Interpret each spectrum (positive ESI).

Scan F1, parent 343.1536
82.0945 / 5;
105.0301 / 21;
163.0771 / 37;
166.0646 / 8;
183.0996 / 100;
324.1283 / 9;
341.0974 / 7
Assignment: Ion formula probably C20H23O5+. A better scan would help confirm this. Much of the strong signal is not assigned to this ion. tR 1.4 min.

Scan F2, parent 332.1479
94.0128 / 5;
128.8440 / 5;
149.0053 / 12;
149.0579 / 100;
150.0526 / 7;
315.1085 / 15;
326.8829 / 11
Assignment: The ion is C18H22NO5+. A better scan would help confirm this. Much of the strong signal is not assigned to this ion. tR 1.4 min.

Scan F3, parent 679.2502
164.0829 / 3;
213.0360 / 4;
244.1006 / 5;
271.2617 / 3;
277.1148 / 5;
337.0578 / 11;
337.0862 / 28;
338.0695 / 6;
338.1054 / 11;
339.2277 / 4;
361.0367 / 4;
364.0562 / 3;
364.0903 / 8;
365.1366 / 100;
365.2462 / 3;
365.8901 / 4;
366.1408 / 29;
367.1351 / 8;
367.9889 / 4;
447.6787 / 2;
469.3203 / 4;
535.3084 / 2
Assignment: Ion formula probably C35H35N8O5S+. A better scan would help confirm this. (p = 0.58). tR 1.6 min.
Structure candidates for C35H34N8O5S [M+H]+, most likely first: [C-]#[N+]C(=Cc1cc2c(s1)-c1ccc(N(C)CCOC(=O)NCc3ccc(COc4nc(N)nc5nc[nH]c45)cc3)cc1C2(C)C)C(=O)OC: 0.17; COC(=O)C(C#N)=Cc1cc2c(s1)-c1ccc(N(C)CCOC(=O)NCc3ccc(COc4nc(N)nc5nc[nH]c45)cc3)cc1C2(C)C: 0.08; something else: 0.75
Assigned peaks: m/z 244.1006 C11H18NO3S+

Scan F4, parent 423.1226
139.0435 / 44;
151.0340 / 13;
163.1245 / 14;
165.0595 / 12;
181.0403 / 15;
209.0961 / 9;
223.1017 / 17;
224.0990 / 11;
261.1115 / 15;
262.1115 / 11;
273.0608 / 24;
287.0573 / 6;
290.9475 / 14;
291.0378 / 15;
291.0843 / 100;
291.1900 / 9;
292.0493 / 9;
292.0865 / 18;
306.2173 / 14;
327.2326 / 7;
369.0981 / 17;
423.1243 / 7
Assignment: The ion is C20H23O10+. A better scan would help confirm this. tR 1.9 min.

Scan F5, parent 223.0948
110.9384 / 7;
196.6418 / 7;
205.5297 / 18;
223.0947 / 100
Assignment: Ion formula probably C12H15O4+. A better scan would help confirm this. tR 1.9 min.

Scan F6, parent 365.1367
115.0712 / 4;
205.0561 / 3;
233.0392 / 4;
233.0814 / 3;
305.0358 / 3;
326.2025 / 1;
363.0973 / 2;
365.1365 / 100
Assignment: Ion formula probably C20H22NaO5+. Another ion of the same compound would help confirm this. tR 1.9 min.

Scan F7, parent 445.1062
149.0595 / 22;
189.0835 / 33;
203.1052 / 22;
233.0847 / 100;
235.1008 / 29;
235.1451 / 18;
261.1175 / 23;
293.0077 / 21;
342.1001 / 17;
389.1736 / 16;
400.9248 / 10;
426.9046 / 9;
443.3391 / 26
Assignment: The ion is C20H22NaO10+. Another ion of the same compound would help confirm this. tR 2.0 min.

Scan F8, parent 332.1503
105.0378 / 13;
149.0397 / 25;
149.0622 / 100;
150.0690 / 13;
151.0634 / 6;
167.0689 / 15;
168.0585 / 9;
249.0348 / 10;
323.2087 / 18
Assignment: The ion is C18H22NO5+. A better scan would help confirm this. Much of the strong signal is not assigned to this ion. tR 2.0 min.

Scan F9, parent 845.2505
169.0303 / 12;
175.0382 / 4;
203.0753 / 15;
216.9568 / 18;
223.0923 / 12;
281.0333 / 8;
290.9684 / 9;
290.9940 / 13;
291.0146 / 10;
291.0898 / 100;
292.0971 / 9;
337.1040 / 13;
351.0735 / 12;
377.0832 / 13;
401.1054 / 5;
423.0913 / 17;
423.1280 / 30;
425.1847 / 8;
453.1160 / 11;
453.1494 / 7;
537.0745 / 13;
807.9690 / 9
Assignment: Ion formula probably C40H45O20+. Another ion of the same compound would help confirm this. (p = 0.80). tR 2.0 min.
Assigned peaks: m/z 537.0745 C19H21O18+; m/z 425.1847 C21H29O9+; m/z 423.1280 C20H23O10+; m/z 291.0146 C13H7O8+; m/z 281.0333 C5H13O13+; m/z 175.0382 C10H7O3+

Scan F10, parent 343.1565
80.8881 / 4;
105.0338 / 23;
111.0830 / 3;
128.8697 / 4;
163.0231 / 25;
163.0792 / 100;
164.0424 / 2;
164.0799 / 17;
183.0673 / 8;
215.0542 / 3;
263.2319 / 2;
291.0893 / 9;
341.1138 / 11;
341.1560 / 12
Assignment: The ion is C20H23O5+. A better scan would help confirm this. Much of the strong signal is not assigned to this ion. tR 2.0 min.

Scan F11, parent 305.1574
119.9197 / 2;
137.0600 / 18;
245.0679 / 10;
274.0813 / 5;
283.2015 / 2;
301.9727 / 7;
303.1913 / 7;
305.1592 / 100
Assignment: Ion formula probably C12H26NaO7+. Another ion of the same compound would help confirm this. tR 2.1 min.

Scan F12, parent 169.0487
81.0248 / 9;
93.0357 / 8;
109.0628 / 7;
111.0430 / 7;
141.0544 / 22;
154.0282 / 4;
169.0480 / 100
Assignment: C8H9O4+; most likely C8H8O4 as [M+H]+. No structure assigned. (p = 0.87). tR 2.1 min.
Structure candidates for C8H8O4 [M+H]+, most likely first: 3-hydroxy-4-methoxy-6-oxocyclohexa-2,4-diene-1-carbaldehyde, COC1=CC(=O)C(C=O)C=C1O: 0.23; 3-[cyclopropyl(hydroxy)methylidene]oxolane-2,4-dione, O=C1COC(=O)C1=C(O)C1CC1: 0.08; 5-methoxy-1,3-benzodioxol-4-ol, COc1ccc2c(c1O)OCO2: 0.06; something else: 0.63
Assigned peaks: m/z 169.0480 precursor; m/z 141.0544 C7H9O3+; m/z 111.0430 C6H7O2+

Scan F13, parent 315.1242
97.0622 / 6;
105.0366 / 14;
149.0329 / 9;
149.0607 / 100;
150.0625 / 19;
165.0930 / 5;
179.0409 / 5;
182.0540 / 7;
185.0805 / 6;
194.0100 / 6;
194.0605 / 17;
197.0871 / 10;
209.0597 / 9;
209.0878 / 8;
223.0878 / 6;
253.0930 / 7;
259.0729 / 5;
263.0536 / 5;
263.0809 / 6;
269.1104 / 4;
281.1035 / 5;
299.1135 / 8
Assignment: Tentatively Diethylene glycol dibenzoate, O=C(OCCOCCOC(=O)c1ccccc1)c1ccccc1 or a related isomer (C18H18O5, [M+H]+). A better scan would help confirm this. (p = 0.54). tR 2.2 min.
Structure candidates for C18H18O5 [M+H]+, most likely first: Diethylene glycol dibenzoate, O=C(OCCOCCOC(=O)c1ccccc1)c1ccccc1: 0.27; something else: 0.73
Assigned peaks: m/z 209.0597 C14H9O2+; m/z 185.0805 C9H13O4+; m/z 165.0930 C10H13O2+; m/z 149.0607 C9H9O2+

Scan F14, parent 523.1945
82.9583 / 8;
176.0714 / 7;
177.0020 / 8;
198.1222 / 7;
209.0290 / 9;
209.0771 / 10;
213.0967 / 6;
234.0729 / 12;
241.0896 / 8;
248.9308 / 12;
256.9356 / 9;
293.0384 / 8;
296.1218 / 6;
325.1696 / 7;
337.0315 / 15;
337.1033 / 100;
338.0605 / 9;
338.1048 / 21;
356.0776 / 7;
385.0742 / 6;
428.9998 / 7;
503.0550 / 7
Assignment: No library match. Formula candidates: C21H35N2O11S+ (score 0.08, explains 84%). tR 2.2 min.

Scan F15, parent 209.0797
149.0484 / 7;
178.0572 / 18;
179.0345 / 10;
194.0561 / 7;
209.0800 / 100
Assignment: Ion formula probably C11H13O4+. tR 2.3 min.

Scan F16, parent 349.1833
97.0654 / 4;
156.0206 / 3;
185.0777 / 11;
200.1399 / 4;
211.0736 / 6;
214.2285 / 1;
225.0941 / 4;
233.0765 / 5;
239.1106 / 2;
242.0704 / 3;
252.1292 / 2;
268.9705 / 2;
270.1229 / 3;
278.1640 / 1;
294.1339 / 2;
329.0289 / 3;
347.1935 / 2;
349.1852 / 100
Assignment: The ion is C14H30NaO8+. Another ion of the same compound would help confirm this. tR 2.3 min.

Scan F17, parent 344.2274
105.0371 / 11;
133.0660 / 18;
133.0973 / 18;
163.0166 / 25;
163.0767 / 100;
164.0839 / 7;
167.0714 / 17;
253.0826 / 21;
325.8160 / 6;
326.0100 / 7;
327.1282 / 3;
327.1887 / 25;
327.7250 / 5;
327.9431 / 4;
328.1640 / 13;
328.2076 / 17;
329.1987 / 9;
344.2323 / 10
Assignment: [M+NH4]+ of C14H30O8, probably heptaethylene glycol, OCCOCCOCCOCCOCCOCCOCCO. A better scan would help confirm this. (p = 0.86). tR 2.3 min.
Structure candidates for C14H30O8 [M+NH4]+, most likely first: heptaethylene glycol, OCCOCCOCCOCCOCCOCCOCCO: 0.86; something else: 0.14
Assigned peaks: m/z 167.0714 C9H11O3+; m/z 163.0767 C10H11O2+; m/z 133.0660 C9H9O+

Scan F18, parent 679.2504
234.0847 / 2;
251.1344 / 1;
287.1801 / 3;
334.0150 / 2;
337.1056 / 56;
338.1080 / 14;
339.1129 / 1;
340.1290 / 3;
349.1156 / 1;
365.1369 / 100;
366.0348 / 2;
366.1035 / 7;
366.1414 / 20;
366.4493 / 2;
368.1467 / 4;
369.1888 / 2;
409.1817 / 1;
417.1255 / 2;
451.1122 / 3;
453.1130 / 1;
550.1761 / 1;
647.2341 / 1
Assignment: Ion formula probably C35H35N8O5S+. A better scan would help confirm this. (p = 0.67). tR 2.3 min.
Structure candidates for C35H34N8O5S [M+H]+, most likely first: [C-]#[N+]C(=Cc1cc2c(s1)-c1ccc(N(C)CCOC(=O)NCc3ccc(COc4nc(N)nc5nc[nH]c45)cc3)cc1C2(C)C)C(=O)OC: 0.24; COC(=O)C(C#N)=Cc1cc2c(s1)-c1ccc(N(C)CCOC(=O)NCc3ccc(COc4nc(N)nc5nc[nH]c45)cc3)cc1C2(C)C: 0.07; something else: 0.69

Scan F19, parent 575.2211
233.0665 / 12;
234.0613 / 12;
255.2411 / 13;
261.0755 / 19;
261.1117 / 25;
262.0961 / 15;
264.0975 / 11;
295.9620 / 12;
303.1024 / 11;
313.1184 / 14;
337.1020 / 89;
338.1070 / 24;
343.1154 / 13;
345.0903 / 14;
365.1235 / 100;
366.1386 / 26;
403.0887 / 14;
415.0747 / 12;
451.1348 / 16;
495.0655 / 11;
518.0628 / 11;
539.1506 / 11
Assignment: C31H36NaO9+; most likely C31H36O9 as [M+Na]+. No structure assigned. A better scan would help confirm this. (p = 0.72). tR 2.4 min.
Assigned peaks: m/z 415.0747 C22H16NaO7+; m/z 337.1020 C18H18NaO5+; m/z 313.1184 C20H18NaO2+; m/z 233.0665 C9H13O7+

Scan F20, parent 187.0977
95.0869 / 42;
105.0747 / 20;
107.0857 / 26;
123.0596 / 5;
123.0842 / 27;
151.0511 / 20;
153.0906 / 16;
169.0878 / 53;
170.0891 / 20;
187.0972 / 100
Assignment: C9H15O4+; most likely C9H14O4 as [M+H]+. No structure assigned. A better scan would help confirm this. (p = 0.70). tR 2.4 min.
Assigned peaks: m/z 187.0972 precursor; m/z 169.0878 C9H13O3+; m/z 107.0857 C8H11+; m/z 95.0869 C7H11+

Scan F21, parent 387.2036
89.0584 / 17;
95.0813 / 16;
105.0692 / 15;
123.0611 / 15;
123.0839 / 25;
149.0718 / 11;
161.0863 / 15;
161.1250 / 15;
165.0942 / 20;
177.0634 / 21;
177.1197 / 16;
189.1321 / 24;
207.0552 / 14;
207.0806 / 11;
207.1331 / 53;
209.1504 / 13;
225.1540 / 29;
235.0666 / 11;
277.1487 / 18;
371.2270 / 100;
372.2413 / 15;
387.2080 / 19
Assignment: Ion formula probably C19H31O8+. A better scan would help confirm this. Much of the strong signal is not assigned to this ion. tR 2.4 min.

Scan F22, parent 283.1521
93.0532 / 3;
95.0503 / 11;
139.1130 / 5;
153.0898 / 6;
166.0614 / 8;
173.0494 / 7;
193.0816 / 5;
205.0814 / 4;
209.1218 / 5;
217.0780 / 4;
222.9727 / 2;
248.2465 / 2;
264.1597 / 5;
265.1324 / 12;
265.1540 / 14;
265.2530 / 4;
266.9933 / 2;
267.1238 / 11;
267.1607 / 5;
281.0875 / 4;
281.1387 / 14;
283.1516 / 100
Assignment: Ion formula probably C15H23O5+. A better scan would help confirm this. tR 2.4 min.

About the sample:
Organism or sample type: Homo sapiens
Mass spectrometer: maXis
Clinical group: deceased
Material: skin swab
Method: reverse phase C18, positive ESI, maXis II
Extract: 80% methanol
Treatment: decomposition of donor body outdoors
Dataset: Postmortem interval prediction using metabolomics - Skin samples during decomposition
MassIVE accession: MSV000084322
